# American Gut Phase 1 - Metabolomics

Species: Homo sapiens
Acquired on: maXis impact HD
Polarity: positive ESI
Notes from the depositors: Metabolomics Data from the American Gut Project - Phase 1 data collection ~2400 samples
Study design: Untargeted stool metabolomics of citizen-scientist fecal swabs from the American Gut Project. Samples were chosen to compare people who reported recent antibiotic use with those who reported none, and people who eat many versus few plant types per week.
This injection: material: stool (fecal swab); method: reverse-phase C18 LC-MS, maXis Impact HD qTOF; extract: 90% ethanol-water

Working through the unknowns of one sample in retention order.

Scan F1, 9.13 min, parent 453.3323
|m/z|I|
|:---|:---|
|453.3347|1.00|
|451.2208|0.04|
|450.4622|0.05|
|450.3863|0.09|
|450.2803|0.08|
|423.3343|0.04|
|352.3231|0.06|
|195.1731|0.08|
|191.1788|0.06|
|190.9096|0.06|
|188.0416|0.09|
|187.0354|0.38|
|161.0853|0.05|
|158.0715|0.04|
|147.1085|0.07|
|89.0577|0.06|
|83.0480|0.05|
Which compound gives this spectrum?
Best ion formula, uncertain: C23H50O6P+. A better scan would help confirm this.

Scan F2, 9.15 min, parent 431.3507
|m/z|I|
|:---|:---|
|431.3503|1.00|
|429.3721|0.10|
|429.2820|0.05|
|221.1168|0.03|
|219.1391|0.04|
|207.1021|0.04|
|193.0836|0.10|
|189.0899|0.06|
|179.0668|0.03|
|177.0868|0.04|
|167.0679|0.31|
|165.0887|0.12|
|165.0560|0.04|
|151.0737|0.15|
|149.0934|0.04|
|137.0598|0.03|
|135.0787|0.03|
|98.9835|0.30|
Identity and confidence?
Best ion formula, uncertain: C28H47O3+. A better scan would help confirm this.

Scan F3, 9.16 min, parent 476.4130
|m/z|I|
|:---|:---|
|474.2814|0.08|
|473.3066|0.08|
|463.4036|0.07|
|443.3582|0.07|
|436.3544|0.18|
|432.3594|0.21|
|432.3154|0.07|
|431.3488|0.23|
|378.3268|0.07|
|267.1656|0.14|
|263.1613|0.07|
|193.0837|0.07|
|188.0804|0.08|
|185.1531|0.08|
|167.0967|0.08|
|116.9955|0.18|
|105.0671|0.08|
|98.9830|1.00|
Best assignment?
Best ion formula, uncertain: C30H54NO3+. A better scan would help confirm this. Some main peaks are unassigned, so the spectrum may be mixed.

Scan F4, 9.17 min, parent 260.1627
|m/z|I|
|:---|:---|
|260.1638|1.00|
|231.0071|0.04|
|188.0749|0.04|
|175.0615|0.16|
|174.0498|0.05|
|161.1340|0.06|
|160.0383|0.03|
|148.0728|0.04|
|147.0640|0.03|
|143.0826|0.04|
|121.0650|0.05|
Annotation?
Best ion formula, uncertain: C16H22NO2+. A better scan would help confirm this.

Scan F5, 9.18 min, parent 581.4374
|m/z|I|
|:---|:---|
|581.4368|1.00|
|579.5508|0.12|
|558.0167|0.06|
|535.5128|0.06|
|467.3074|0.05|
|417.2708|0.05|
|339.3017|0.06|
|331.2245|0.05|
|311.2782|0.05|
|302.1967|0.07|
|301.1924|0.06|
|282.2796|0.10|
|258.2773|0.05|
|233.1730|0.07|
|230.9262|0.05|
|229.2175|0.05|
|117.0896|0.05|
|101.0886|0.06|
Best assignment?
Best ion formula, uncertain: C32H62NaO7+. This ion alone may not settle the call.

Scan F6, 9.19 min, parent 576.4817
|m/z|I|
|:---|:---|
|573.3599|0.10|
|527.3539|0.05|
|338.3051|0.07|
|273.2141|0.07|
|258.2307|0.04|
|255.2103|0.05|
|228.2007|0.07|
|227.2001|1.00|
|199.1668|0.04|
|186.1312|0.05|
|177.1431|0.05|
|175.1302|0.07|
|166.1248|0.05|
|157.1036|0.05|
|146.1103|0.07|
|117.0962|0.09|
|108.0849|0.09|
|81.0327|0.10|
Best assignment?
C32H66NO7+; most likely C32H62O7 as [M+NH4]+. No structure assigned. A better scan would help confirm this.
Chance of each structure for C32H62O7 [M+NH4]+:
- CCCCCCCCCCCC(=O)OCCOCCOCCOCCOC(=O)CCCCCCCCCCC, p=0.24
- not listed, p=0.76
Assigned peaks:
- 81.0327 C5H5O+
- 227.2001 C14H27O2+
- 255.2103 C19H27+

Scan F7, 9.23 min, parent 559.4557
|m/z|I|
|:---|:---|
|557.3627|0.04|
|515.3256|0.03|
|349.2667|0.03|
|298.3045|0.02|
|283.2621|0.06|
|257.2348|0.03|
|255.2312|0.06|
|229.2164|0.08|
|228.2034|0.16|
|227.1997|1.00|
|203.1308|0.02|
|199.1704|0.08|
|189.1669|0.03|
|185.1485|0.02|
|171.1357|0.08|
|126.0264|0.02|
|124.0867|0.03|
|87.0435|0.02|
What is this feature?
C32H63O7+; most likely C32H62O7 as [M+H]+. No structure assigned. A better scan would help confirm this.
Chance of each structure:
- CCCCCCCCCCCC(=O)OCCOCCOCCOCCOC(=O)CCCCCCCCCCC as [M+H]+, p=0.45
- CCCCCCCCCCCC(=O)OCCOCCOCCOCCOCCOCCOCCCCCCCC as [M+H-H2O]+, p=0.07
- not listed, p=0.48
Assigned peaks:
- 227.1997 C14H27O2+
- 229.2164 C14H29O2+
- 255.2312 C16H31O2+
- 283.2621 C18H35O2+

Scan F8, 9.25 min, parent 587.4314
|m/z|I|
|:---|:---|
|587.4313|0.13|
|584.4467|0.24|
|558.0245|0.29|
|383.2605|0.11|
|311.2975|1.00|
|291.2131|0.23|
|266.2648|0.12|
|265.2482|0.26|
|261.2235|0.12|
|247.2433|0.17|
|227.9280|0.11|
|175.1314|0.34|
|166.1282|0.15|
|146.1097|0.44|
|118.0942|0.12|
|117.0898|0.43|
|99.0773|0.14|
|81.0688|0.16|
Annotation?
Unassigned.

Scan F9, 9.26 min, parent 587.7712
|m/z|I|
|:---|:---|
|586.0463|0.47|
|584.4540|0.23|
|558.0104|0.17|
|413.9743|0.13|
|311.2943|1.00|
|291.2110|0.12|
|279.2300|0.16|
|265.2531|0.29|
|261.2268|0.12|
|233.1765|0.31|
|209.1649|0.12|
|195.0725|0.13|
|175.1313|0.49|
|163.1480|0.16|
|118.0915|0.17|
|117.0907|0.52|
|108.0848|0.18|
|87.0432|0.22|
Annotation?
By mass alone: 163.1480 C12H19+, 87.0432 C4H7O2+.

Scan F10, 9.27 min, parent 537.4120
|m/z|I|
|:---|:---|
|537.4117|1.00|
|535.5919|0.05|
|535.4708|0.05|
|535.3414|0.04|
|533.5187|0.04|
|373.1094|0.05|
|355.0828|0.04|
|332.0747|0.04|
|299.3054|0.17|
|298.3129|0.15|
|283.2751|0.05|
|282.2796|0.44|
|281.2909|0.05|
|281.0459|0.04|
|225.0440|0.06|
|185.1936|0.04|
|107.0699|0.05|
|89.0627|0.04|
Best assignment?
Best ion formula, uncertain: C30H58NaO6+. This ion alone may not settle the call.

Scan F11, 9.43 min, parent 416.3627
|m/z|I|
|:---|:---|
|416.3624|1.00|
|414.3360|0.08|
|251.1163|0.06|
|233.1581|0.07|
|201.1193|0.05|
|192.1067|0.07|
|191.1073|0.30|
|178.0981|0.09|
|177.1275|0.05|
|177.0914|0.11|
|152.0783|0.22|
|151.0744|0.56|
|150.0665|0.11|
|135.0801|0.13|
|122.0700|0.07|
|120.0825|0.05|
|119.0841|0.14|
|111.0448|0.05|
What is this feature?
By mass alone: 111.0448 C6H7O2+.

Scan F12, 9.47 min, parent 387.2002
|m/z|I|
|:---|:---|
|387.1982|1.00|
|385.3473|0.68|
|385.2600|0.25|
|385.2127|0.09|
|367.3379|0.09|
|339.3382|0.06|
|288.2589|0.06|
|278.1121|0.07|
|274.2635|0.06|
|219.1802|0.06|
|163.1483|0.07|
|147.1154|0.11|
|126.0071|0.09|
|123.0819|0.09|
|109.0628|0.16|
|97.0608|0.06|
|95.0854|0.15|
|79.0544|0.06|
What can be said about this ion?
By mass alone: 163.1483 C12H19+, 95.0854 C7H11+, 79.0544 C6H7+.

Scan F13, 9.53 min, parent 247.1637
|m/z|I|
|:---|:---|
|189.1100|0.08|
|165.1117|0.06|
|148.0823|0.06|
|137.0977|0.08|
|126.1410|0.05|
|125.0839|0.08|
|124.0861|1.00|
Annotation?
Best ion formula, uncertain: C11H23N2O4+. A better scan would help confirm this. Some main peaks are unassigned, so the spectrum may be mixed.

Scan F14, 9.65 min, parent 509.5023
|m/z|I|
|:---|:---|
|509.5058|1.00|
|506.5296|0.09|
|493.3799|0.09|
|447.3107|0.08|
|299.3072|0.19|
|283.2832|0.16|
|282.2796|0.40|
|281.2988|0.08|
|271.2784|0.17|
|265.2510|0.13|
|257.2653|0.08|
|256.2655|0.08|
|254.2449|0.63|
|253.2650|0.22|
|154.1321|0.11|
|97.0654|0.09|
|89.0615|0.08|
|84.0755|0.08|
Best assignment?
Best ion formula, uncertain: C32H65N2O2+. A better scan would help confirm this.

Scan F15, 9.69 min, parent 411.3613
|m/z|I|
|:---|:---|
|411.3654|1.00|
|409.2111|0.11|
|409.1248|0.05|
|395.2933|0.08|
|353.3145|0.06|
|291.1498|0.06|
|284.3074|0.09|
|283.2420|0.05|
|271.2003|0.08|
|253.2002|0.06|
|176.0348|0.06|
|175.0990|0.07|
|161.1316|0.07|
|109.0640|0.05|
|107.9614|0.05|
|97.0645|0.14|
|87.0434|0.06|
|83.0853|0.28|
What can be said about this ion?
By mass alone: 161.1316 C12H17+, 87.0434 C4H7O2+, 83.0853 C6H11+.

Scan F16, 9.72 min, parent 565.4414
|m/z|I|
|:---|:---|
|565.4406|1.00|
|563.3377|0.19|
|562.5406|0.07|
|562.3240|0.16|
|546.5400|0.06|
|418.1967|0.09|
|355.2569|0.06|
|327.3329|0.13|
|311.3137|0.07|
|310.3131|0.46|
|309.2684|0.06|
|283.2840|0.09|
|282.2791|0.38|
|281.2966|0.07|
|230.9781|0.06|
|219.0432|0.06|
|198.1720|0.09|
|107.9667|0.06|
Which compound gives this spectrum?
Best ion formula, uncertain: C32H62NaO6+. This ion alone may not settle the call. Some main peaks are unassigned, so the spectrum may be mixed.

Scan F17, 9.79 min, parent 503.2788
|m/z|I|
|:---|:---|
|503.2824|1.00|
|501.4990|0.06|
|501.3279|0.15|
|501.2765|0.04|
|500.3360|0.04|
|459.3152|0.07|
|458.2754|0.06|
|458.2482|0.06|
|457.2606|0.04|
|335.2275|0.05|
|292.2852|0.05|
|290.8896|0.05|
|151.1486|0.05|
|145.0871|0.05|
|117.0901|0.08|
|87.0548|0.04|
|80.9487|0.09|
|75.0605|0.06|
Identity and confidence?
By mass alone: 151.1486 C11H19+, 87.0548 C3H7N2O+.

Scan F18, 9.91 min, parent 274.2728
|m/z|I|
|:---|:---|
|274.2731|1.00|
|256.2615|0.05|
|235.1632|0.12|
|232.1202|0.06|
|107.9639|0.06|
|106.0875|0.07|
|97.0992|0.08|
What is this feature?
Best ion formula, uncertain: C16H36NO2+. A better scan would help confirm this.

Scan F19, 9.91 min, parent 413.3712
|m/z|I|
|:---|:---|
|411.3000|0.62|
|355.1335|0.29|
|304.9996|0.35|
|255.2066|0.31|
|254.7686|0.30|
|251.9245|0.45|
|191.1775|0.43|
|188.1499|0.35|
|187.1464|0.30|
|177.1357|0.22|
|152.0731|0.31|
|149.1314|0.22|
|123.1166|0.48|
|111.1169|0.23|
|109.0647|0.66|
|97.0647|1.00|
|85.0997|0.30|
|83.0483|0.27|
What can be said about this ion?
By mass alone: 149.1314 C11H17+, 123.1166 C9H15+, 111.1169 C8H15+.

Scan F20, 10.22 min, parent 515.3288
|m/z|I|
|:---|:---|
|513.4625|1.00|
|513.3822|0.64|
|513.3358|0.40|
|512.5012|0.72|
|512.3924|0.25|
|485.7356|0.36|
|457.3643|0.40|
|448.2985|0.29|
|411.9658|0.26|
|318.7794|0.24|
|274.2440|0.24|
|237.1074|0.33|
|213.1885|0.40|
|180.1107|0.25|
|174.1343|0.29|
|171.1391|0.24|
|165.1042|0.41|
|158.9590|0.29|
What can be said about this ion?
By mass alone: 174.1343 C6H16N5O+.

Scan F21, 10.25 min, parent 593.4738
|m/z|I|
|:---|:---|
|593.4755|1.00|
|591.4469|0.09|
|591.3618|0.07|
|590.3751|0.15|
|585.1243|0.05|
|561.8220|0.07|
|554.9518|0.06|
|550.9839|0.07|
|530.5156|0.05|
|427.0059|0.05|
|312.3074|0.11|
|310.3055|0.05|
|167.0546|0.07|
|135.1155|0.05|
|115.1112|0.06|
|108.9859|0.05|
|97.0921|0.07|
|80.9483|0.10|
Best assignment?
Best ion formula, uncertain: C36H65O6+. A better scan would help confirm this.

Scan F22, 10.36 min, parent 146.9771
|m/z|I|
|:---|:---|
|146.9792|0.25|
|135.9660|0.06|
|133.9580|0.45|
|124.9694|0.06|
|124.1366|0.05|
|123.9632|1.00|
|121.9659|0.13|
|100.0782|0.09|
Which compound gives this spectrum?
Reads as inorganic or metal-containing ion.

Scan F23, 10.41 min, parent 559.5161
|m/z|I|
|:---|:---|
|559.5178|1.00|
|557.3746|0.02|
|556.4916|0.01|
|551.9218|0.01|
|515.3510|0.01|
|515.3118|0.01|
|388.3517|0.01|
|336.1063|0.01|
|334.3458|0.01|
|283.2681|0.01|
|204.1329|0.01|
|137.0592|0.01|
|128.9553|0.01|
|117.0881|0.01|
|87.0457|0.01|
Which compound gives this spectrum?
Best ion formula, uncertain: C34H68N2NaO2+. This ion alone may not settle the call.

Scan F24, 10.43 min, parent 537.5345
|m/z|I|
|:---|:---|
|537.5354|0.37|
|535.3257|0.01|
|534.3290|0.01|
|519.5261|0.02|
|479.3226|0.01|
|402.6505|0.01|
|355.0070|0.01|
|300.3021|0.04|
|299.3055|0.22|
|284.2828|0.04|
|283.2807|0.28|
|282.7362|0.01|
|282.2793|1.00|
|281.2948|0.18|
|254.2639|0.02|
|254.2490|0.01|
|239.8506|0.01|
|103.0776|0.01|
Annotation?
[M+H]+ of C34H68N2O2; a weak lead is N-[2-(hexadecanoylamino)ethyl]hexadecanamide, CCCCCCCCCCCCCCCC(=O)NCCNC(=O)CCCCCCCCCCCCCCC or something close to it. Class: Fatty Acyls.
Chance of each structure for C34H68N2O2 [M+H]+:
- N-[2-(hexadecanoylamino)ethyl]hexadecanamide, CCCCCCCCCCCCCCCC(=O)NCCNC(=O)CCCCCCCCCCCCCCC, p=0.68
- not listed, p=0.32
Assigned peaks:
- 281.2948 C18H37N2+
- 282.2793 C18H36NO+
- 299.3055 C18H39N2O+
- 537.5354 precursor

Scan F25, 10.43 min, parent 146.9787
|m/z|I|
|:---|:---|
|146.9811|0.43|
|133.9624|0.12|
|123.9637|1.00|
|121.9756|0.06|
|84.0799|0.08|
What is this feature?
Reads as inorganic or metal-containing ion.

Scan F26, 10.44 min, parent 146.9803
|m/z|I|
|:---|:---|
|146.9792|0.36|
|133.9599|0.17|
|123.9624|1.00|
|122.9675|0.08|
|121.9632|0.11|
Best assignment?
Reads as inorganic or metal-containing ion.
